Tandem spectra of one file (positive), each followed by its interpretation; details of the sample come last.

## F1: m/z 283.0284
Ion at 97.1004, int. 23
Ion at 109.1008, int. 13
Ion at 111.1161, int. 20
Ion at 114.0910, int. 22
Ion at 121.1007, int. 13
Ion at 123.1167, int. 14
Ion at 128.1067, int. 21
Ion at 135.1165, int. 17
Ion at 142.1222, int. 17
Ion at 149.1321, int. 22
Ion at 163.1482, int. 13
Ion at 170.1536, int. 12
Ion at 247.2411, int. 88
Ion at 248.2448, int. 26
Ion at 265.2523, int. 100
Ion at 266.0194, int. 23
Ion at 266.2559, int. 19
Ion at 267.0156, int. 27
Not annotated. Retention time: 55.8 min.

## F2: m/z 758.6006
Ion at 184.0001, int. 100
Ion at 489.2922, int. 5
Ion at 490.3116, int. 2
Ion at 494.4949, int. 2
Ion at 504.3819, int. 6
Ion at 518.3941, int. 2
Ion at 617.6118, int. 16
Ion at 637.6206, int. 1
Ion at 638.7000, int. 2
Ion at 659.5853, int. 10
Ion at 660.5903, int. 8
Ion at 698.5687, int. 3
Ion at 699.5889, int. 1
Ranked ion formulas (unconfirmed): C43H85NO7P+ (77% of fragment height). If right, neutral C43H84NO7P, [M+H]+. Assuming C43H85NO7P+: assigned ions: 660.5903 C42H78NO4+, 504.3819 C27H55NO5P+, 184.0001 C3H7NO6P+. Retention time: 58.6 min.

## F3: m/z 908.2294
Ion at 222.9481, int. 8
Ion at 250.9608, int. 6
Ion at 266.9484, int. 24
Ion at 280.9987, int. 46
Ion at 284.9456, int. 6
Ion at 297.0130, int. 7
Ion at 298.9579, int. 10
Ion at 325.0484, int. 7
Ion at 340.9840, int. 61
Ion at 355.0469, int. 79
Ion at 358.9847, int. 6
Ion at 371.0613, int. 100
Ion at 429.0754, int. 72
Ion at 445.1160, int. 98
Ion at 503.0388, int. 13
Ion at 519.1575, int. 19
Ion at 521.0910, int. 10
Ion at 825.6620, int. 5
Likely siloxane background ion. This scan alone may not settle the call. Retention time: 60.1 min.

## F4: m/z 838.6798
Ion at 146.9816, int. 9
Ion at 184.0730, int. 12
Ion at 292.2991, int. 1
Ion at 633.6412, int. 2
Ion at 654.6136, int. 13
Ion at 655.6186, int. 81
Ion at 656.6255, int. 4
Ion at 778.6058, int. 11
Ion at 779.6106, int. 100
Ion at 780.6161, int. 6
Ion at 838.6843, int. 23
Best ion formula, uncertain: C47H95N2NaO6P+. What was isolated is the M+1 isotope of that ion. Retention time: 63.8 min.

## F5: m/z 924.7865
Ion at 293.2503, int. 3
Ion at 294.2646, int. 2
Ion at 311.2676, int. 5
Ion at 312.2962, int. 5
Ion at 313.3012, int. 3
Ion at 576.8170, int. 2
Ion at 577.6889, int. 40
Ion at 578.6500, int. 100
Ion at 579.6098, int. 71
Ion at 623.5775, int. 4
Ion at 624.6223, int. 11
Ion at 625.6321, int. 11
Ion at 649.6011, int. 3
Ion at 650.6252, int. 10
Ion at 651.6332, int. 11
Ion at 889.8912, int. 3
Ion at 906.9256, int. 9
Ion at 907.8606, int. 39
Best ion formula, uncertain: C59H104NO6+. What was isolated is the M+2 isotope of that ion. Retention time: 70.2 min.

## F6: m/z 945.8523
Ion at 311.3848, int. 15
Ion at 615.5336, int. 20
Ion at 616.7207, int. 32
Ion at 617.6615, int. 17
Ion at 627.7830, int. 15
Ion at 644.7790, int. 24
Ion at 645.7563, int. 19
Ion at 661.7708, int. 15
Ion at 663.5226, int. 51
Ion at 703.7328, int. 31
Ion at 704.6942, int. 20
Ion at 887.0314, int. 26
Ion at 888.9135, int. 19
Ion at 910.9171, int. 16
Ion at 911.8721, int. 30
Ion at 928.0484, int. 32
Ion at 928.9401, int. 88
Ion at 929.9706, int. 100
Best ion formula, uncertain: C59H113N2O6+. This ion alone may not settle the call. Some main peaks are unassigned, so the spectrum may be mixed. Retention time: 72.0 min.

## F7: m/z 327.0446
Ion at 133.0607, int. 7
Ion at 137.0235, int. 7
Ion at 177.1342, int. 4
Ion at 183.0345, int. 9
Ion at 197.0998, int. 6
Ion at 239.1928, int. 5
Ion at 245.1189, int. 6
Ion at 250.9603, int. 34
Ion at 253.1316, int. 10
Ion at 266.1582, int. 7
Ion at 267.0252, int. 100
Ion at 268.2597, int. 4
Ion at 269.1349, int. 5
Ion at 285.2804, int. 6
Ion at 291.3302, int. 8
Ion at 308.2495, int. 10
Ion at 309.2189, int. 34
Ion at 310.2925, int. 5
Best ion formula, uncertain: C13H15N2O4S2+. Retention time: 77.4 min.
Peak formulas, by exact mass: 267.0252: C11H11N2O2S2+; 137.0235: C7H5O3+; 133.0607: C4H9N2O3+

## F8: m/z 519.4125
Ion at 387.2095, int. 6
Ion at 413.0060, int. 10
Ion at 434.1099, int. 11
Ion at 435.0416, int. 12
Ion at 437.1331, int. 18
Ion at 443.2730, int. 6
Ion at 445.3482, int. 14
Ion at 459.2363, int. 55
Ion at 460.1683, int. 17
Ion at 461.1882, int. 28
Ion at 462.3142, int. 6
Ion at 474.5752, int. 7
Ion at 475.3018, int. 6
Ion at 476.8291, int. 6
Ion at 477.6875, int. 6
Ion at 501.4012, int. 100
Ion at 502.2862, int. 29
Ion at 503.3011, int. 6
Best ion formula, uncertain: C31H55N2O4+. Retention time: 86.7 min.

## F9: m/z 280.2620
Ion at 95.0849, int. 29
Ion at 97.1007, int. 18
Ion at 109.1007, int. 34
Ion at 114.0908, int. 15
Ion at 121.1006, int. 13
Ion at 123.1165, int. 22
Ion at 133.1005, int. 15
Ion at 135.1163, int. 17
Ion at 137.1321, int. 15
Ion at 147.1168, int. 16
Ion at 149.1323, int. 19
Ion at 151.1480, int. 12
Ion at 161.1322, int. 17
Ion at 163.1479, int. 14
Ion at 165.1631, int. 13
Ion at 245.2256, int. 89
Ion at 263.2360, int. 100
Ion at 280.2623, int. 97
Ion C18H34NO+, likely [M+H]+ of C18H33NO; structure open. Class: Fatty Acyls. Retention time: 86.9 min.
Peak formulas, by exact mass: 280.2623: C18H34NO+ precursor; 263.2360: C18H31O+; 245.2256: C18H29+; 165.1631: C12H21+; 163.1479: C12H19+; 151.1480: C11H19+; 149.1323: C11H17+; 147.1168: C11H15+; 137.1321: C10H17+; 135.1163: C10H15+; 133.1005: C10H13+; 123.1165: C9H15+; 121.1006: C9H13+; 114.0908: C6H12NO+; 109.1007: C8H13+; 97.1007: C7H13+; 95.0849: C7H11+

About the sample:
Source: Homo sapiens
Instrument: LTQ Orbitrap Velos
Study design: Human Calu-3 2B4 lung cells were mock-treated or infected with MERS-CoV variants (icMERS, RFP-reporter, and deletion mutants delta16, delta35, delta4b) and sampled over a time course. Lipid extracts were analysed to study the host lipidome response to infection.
This injection: material: Calu-3 2B4 cells; time: 3 hours; treatment: MERS-CoV delta35 mutant infection; method: lipidomics, positive mode
Dataset: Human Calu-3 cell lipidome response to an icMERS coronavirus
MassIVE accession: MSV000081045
